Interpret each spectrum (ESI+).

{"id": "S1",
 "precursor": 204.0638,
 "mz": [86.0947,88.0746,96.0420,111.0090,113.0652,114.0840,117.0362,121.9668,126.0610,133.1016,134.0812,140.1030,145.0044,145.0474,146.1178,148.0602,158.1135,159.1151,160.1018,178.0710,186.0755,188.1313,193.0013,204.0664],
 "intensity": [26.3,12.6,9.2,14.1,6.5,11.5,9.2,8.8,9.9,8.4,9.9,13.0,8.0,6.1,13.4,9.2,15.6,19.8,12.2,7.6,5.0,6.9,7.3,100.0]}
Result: Unknown. RT 0.6 min.

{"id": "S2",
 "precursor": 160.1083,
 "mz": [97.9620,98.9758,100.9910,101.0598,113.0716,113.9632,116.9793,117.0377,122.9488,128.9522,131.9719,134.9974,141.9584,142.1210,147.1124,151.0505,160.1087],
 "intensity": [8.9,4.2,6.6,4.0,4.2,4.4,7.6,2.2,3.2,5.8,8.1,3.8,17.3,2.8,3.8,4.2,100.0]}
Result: Ion formula probably C6H14N3O2+. The call may need more than this one scan. RT 0.6 min.

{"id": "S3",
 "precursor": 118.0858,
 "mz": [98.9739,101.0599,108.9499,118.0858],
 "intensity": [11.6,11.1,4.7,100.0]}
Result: Ion formula probably C5H12NO2+. This scan alone may not settle the call. RT 0.9 min.

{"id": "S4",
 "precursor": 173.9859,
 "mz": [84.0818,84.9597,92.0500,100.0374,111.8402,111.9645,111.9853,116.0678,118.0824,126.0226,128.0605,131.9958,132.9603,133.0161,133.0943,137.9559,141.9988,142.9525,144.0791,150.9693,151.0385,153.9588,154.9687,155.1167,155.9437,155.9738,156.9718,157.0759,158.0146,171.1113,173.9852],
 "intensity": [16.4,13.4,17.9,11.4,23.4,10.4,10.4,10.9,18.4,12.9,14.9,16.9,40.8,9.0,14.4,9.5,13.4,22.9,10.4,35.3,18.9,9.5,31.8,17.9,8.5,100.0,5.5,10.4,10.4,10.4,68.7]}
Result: Ion formula probably C5H4NO4S+. Some main peaks are unassigned, so the spectrum may be mixed. RT 0.9 min.

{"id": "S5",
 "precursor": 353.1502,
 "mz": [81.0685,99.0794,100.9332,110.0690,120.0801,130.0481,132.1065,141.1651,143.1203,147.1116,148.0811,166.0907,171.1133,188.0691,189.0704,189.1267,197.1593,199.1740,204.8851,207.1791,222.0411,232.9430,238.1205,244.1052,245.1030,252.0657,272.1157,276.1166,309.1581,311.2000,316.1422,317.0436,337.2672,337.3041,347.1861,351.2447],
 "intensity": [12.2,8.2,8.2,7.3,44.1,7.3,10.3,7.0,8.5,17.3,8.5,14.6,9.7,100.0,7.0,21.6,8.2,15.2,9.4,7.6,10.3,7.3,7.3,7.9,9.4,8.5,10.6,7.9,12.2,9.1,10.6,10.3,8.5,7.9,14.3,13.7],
 "assignment": ["","","","","C8H10N+","C3H9NNaO3+","","","","","","","C8H15N2O2+","C9H11NNaO2+","","C13H17O+","","","","","C11H7N2NaO2+•","","C14H17NNaO+","","","C15H10NO3+","C15H16N2O3+•","","C17H22N2NaO2+ (CO2 lost)","","C17H20N2O4+•","","","","",""]}
Result: Ion formula probably C18H22N2NaO4+. This ion alone may not settle the call. RT 1.2 min.

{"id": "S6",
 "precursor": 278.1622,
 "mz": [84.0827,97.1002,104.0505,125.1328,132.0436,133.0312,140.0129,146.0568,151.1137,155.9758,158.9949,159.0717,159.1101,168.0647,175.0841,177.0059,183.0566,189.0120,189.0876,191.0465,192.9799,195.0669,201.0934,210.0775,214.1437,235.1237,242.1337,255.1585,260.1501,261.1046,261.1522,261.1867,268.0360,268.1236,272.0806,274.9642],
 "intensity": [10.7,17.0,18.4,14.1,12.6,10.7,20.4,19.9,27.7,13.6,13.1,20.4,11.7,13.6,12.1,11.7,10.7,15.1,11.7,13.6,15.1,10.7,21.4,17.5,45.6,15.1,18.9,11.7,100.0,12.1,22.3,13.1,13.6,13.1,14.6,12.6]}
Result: Ion formula probably C12H24NO6+. This scan alone may not settle the call. Some main peaks are unassigned, so the spectrum may be mixed. RT 1.5 min.

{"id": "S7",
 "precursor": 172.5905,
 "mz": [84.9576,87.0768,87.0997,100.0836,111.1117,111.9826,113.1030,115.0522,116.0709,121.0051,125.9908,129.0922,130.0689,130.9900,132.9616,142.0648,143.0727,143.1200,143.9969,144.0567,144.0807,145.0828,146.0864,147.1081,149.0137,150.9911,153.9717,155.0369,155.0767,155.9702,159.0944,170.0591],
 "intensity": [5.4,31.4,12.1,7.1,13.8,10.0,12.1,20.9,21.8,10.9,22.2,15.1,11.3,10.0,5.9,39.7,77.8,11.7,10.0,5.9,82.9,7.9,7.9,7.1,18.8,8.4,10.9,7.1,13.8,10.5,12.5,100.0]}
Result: Unknown. RT 1.5 min.

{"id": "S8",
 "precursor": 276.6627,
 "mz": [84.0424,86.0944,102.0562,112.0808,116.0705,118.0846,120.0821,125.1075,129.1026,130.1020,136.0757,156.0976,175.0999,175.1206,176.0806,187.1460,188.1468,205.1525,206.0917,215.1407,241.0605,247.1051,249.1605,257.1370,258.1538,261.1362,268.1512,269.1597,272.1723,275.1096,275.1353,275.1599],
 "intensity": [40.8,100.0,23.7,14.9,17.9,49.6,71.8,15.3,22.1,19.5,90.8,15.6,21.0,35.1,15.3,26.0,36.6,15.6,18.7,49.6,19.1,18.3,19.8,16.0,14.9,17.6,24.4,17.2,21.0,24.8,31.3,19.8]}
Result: Unassigned. RT 1.9 min.

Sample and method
Organism or sample type: Mus musculus
Instrument: maXis
Preparation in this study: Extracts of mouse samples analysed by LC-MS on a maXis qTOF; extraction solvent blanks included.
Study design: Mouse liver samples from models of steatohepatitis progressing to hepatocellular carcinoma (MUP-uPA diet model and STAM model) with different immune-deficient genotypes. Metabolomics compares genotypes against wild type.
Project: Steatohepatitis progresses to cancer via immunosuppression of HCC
Tags: HCC, NAFLD, NASH
